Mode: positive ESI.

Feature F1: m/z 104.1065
{55.934, 8}|{56.964, 22}|{58.036, 2}|{58.065, 100} (C3H8N+)|{60.080, 8} (C3H10N+)|{78.046, 3}|{85.962, 15}|{86.031, 3}|
{95.048, 3}|{96.052, 2}|{104.106, 10} (precursor)
Best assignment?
Tentatively Choline, C[N+](C)(C)CCO (C5H14NO, [M]+). This spectrum alone may not be enough to confirm it. (p = 0.65). Eluted at 0.1 min.
Chance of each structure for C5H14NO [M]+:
  Choline, C[N+](C)(C)CCO 0.65
  not listed 0.35

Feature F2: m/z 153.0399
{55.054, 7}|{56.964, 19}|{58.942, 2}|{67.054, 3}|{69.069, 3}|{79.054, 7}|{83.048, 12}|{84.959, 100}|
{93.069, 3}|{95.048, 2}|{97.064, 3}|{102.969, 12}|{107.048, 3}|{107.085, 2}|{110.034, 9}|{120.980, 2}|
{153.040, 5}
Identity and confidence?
Best ion formula, uncertain: C5H5N4O2+. This spectrum alone may not be enough to confirm it. Some main peaks are unassigned, so the spectrum may be mixed. Eluted at 0.2 min.

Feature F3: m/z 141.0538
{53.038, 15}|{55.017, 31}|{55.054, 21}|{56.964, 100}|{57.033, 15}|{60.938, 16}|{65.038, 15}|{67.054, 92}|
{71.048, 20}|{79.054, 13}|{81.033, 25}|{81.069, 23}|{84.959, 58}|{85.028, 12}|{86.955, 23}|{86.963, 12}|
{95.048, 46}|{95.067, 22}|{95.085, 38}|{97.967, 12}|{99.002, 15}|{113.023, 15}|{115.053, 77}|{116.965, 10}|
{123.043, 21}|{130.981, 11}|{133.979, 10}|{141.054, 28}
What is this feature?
Best ion formula, uncertain: C7H9O3+. Eluted at 0.2 min.

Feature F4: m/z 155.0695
{53.038, 8} (C4H5+)|{55.018, 13} (C3H3O+)|{55.054, 13} (C4H7+)|{56.964, 100}|{57.033, 8} (C3H5O+)|{60.938, 10}|{67.054, 40} (C5H7+)|{69.033, 8} (C4H5O+)|
{73.075, 14}|{79.054, 14} (C6H7+)|{81.033, 13} (C5H5O+)|{81.069, 37} (C6H9+)|{83.048, 15} (C5H7O+)|{91.053, 8} (C7H7+)|{95.048, 29} (C6H7O+)|{95.085, 13}|
{109.064, 30} (C7H9O+)|{109.100, 11}|{111.043, 20} (C6H7O2+)|{115.054, 8}|{116.965, 13}|{130.981, 13}|{131.018, 11}|{136.931, 18}|
{137.059, 10} (C8H9O2+)|{144.996, 15}|{153.070, 13}|{155.070, 10} (precursor)
What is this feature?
Composition C8H11O3+; not identified further. (p = 0.98). Eluted at 0.3 min.

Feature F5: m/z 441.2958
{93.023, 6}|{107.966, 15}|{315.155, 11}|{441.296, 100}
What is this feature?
Best ion formula, uncertain: C26H42NaO4+. Eluted at 0.3 min.

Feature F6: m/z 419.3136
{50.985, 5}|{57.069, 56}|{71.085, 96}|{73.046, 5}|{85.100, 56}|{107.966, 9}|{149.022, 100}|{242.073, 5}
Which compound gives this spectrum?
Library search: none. Formula candidates: C26H43O4+ (78% of fragment height). Assuming C26H43O4+: fragment formulas: 149.022 C8H5O3+, 85.100 C6H13+, 71.085 C5H11+, 57.069 C4H9+. Eluted at 0.4 min.

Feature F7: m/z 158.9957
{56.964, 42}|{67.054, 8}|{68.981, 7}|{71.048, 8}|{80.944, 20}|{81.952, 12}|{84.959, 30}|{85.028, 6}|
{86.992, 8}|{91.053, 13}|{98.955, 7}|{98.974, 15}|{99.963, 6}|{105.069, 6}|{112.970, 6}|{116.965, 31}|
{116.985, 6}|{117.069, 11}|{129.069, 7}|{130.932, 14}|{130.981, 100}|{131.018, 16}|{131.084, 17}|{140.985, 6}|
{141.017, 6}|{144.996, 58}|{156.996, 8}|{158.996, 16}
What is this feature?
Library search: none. Formula: undetermined. Losses from the precursor: C2H4O2 to 98.974. Eluted at 0.4 min.

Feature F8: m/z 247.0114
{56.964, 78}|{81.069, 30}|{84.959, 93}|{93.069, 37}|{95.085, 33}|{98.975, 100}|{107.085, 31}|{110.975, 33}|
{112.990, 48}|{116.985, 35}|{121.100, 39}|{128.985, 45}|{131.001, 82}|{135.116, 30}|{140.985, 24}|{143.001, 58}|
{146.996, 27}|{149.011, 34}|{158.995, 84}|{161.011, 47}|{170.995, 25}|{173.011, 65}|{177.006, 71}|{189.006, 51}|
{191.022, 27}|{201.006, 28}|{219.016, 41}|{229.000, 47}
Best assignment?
Probably not a sample metabolite as such: calcium adduct ion, CaC7H11O7+. (p = 0.58). Eluted at 0.4 min.

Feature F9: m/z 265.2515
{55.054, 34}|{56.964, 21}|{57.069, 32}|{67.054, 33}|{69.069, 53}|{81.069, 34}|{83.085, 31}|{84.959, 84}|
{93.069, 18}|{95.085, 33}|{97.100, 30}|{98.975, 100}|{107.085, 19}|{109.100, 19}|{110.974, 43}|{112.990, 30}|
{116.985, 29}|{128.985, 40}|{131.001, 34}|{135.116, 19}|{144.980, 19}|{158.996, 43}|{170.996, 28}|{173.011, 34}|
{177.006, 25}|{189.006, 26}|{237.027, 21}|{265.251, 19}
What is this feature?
Composition C18H33O+; not identified further. Some main peaks are unassigned, so the spectrum may be mixed. Eluted at 0.5 min.

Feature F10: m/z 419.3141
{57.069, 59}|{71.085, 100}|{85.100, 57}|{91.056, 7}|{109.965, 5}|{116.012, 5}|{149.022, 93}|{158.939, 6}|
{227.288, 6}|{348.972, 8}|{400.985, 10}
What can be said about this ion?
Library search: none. Formula candidates: C26H43O4+ (66% of fragment height). Top candidate: [M+H]+ of C26H42O4. Assuming C26H43O4+: assigned ions: 149.022 C8H5O3+, 85.100 C6H13+, 71.085 C5H11+, 57.069 C4H9+. Eluted at 0.8 min.

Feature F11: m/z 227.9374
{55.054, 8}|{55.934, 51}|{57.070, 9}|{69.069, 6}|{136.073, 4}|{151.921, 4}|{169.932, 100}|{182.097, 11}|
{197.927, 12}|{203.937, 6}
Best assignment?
Reads as inorganic or metal-containing ion. (p = 0.80). Eluted at 0.8 min.

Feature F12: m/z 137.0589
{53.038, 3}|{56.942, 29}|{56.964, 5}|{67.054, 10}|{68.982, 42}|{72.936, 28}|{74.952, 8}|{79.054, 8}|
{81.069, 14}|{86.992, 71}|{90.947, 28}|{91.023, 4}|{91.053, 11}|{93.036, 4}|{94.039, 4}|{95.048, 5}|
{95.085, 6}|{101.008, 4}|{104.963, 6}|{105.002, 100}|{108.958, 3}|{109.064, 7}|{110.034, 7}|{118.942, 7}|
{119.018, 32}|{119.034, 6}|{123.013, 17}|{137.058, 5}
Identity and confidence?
Best ion formula, uncertain: C8H9O2+. This ion alone may not settle the call. Some main peaks are unassigned, so the spectrum may be mixed. Eluted at 0.8 min.

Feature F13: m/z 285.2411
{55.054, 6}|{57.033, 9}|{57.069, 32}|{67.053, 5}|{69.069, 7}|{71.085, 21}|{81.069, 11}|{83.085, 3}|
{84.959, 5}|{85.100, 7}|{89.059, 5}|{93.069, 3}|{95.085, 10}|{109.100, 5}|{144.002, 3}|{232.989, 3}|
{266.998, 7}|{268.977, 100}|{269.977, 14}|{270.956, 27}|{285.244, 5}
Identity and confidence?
Composition C17H33O3+; not identified further. Eluted at 0.8 min.

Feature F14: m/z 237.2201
{55.054, 64} (C4H7+)|{57.069, 33} (C4H9+)|{67.054, 34} (C5H7+)|{69.069, 47} (C5H9+)|{71.048, 11} (C4H7O+)|{73.046, 49}|{79.054, 23} (C6H7+)|{81.069, 51} (C6H9+)|
{83.048, 12} (C5H7O+)|{83.085, 41} (C6H11+)|{91.056, 46}|{93.069, 36} (C7H9+)|{95.085, 27} (C7H11+)|{97.064, 12} (C6H9O+)|{97.100, 17} (C7H13+)|{107.051, 26}|
{107.085, 19} (C8H11+)|{121.101, 17} (C9H13+)|{131.085, 10}|{135.116, 16} (C10H15+)|{149.131, 12} (C11H17+)|{165.974, 32}|{182.941, 11}|{192.963, 26}|
{206.979, 14}|{223.062, 100}|{225.079, 11}|{237.221, 19} (precursor)
Which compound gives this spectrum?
Composition C16H29O+; not identified further. (p = 0.97). Eluted at 0.8 min.

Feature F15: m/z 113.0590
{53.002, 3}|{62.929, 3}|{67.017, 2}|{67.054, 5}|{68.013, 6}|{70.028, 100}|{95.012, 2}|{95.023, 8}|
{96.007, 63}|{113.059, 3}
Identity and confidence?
Likely formula C6H8O2 ([M+H]+, ion C6H9O2+). Some main peaks are unassigned, so the spectrum may be mixed. Eluted at 0.8 min.

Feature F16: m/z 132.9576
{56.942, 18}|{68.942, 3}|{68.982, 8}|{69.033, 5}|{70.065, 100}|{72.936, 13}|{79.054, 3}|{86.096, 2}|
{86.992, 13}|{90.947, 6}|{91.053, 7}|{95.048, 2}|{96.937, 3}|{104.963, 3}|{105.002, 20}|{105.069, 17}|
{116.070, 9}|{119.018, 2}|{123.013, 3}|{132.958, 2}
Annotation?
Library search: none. Formula: undetermined. Losses from the precursor: C2H4O2 to 72.936. Eluted at 0.8 min.

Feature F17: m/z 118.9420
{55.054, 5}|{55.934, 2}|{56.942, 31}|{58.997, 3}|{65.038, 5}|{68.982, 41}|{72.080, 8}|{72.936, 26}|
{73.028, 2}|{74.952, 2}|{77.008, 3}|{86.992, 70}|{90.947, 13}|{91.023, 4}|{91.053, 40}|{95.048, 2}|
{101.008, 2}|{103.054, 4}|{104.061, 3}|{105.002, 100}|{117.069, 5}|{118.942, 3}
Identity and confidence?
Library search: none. Formula: undetermined. Losses from the precursor: CO to 90.947, CH2O2 to 72.936. Eluted at 0.8 min.

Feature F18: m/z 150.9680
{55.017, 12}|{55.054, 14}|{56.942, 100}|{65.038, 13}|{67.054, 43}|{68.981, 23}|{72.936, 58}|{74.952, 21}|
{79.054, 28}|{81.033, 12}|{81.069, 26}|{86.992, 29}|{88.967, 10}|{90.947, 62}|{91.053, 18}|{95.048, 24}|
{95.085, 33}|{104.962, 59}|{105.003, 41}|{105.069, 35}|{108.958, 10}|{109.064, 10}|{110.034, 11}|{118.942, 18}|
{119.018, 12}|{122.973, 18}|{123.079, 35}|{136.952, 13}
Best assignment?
Probably not a sample metabolite as such: iron adduct ion, FeC2H7O4+. (p = 0.97). Eluted at 0.8 min.

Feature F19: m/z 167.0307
{55.017, 5} (C3H3O+)|{55.054, 4} (C4H7+)|{65.038, 14} (C5H5+)|{69.069, 4}|{77.038, 12}|{79.011, 4}|{79.054, 100}|{81.069, 5}|
{83.048, 5} (C5H7O+)|{84.959, 5}|{93.069, 10}|{95.048, 27}|{105.033, 12}|{105.044, 11}|{107.048, 6}|{107.084, 6}|
{109.971, 5}|{121.028, 5}|{124.049, 27}|{124.859, 5}|{149.022, 31}|{149.044, 7}|{151.023, 11}|{165.069, 5}|
{167.032, 6} (precursor)
Which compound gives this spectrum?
Best ion formula, uncertain: C6H8NaO4+. (p = 0.88). Eluted at 0.9 min.
Chance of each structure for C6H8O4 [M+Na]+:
  1,1-Cyclobutanedicarboxylic acid, O=C(O)C1(C(=O)O)CCC1 0.06
  Dihydromuconic acid, O=C(O)CC=CCC(=O)O 0.06
  Allylmalonic acid, C=CCC(C(=O)O)C(=O)O 0.05
  2-methylideneglutaric acid, C=C(CCC(=O)O)C(=O)O 0.03
  O=C(O)CC1CCC(=O)O1 0.03
  not listed 0.77

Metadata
Species: Homo sapiens
Instrument: Orbitrap Fusion Lumos
Study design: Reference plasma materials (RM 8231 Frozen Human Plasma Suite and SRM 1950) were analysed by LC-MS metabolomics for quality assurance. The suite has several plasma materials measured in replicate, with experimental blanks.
Run details: group: suite 1 material A; extract: cold ethanol protein precipitation; material: plasma (NIST RM 8231 suite); method: C18 HSS T3, positive mode
Project: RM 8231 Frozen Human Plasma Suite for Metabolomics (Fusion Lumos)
